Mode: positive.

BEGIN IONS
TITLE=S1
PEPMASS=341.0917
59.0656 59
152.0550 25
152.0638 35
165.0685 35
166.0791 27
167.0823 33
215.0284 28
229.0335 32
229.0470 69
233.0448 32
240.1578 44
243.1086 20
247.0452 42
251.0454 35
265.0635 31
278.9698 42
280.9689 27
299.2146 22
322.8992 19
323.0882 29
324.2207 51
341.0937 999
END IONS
C19H18O4P+; most likely C19H17O4P as [M+H]+. No structure assigned. RT = 5.9 min

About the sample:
Run type: standard
Material: standard lipid mix
Study: Metabolomics Workbench ST000819 - GNPS - Looking for changes in lipid levels with knock out of ACADM (shACADM) (part II)
Repository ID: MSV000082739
